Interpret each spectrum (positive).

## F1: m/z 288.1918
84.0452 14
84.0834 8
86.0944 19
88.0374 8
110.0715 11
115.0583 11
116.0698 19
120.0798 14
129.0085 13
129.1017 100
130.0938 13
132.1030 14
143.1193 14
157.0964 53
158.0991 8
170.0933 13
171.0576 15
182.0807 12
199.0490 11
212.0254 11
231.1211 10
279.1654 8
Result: C13H26N3O4+; most likely C13H25N3O4 as [M+H]+. No structure assigned. Likely class: Carboxylic acids and derivatives. (p = 0.73). Elutes at 1.8 min.
Annotated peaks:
  157.0964 C7H13N2O2+ (loss of C6H13NO2)
  129.1017 C6H13N2O+ (loss of C7H13NO3)
  116.0698 C5H10NO2+ (loss of C8H16N2O2)
  110.0715 C5H8N3+ (loss of C8H18O4)
  84.0452 C4H6NO+
Structure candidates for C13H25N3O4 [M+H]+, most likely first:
  Gly-Val-Ile, CCC(C)C(NC(=O)C(NC(=O)CN)C(C)C)C(=O)O, p=0.14
  Gly-Val-Leu, CC(C)CC(NC(=O)C(NC(=O)CN)C(C)C)C(=O)O, p=0.09
  CCC(N)C(=O)NC(C)C(=O)NC(CC(C)C)C(=O)O (in silico), p=0.03
  not listed, p=0.74

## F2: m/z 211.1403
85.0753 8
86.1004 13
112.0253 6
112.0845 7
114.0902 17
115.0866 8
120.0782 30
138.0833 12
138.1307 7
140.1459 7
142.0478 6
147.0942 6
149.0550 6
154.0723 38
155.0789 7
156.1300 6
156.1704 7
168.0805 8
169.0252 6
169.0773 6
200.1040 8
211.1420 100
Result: Small ions: 115.0866 C5H11N2O+, 85.0753 C4H9N2+. Elutes at 1.8 min.

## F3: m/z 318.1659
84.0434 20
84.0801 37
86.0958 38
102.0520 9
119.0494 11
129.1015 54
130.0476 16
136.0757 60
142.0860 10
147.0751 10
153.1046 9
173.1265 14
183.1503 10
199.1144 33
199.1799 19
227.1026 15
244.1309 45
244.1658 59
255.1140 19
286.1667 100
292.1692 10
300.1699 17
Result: Best ion formula, uncertain: C13H24N3O6+. This scan alone may not settle the call. (p = 0.77). Elutes at 1.7 min.
Annotated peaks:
  244.1658 C11H22N3O3+ (loss of C2H2O3)
  227.1026 C10H15N2O4+ (loss of C3H9NO2)
  199.1799 C11H23N2O+ (loss of C2HNO5)
  147.0751 C5H11N2O3+ (loss of C8H13NO3)
  142.0860 C7H12NO2+ (loss of C6H12N2O4)
  136.0757 C8H10NO+ (loss of C5H14N2O5)
  129.1015 C6H13N2O+ (loss of C7H11NO5)
  119.0494 C8H7O+ (loss of C5H17N3O5)
  86.0958 C5H12N+
  84.0801 C5H10N+
  84.0434 C4H6NO+

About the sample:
Study organism: Homo sapiens
Acquired on: maXis
Study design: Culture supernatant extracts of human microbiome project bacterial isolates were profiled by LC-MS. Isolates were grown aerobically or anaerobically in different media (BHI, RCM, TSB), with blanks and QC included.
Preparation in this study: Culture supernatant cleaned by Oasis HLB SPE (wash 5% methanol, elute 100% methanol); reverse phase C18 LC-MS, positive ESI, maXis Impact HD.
Medium: reinforced clostridial medium
Strain: Capnocytophaga ochracea F0287
Setting: aerobic
Material: culture supernatant
Extract: SPE, 100% methanol elution
Method: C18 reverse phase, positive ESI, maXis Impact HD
Project: HMP cultures full set
